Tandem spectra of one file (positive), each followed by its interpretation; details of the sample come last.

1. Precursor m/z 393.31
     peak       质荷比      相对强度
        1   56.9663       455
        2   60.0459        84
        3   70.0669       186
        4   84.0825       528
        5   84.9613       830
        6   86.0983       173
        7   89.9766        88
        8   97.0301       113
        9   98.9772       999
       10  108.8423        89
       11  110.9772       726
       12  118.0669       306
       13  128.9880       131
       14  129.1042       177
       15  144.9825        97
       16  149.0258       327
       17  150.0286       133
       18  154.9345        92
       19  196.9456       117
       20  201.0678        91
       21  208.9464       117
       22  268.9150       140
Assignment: Likely siloxane background ion. A better scan would help confirm this. (p = 0.93). RT 2.2 min.

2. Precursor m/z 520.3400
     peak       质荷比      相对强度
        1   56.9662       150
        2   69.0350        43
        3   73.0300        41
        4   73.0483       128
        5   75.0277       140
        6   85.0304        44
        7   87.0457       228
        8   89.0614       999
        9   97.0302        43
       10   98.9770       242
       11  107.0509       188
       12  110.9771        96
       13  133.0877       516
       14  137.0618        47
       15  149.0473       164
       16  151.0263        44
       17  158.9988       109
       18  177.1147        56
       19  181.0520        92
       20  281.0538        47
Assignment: Likely siloxane background ion. A better scan would help confirm this. (p = 0.92). RT 2.5 min.

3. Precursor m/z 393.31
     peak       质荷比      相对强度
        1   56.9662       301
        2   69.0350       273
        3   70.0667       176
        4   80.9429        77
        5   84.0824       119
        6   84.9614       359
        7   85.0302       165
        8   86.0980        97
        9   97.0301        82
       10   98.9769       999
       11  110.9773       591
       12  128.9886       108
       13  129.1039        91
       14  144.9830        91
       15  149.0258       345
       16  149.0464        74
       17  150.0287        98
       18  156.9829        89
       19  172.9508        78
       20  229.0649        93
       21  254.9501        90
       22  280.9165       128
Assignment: Likely siloxane background ion. A better scan would help confirm this. (p = 0.93). RT 2.2 min.

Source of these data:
Organisms in the study include: Bacteria, Fungi
Mass spectrometer: Q Exactive Plus
Run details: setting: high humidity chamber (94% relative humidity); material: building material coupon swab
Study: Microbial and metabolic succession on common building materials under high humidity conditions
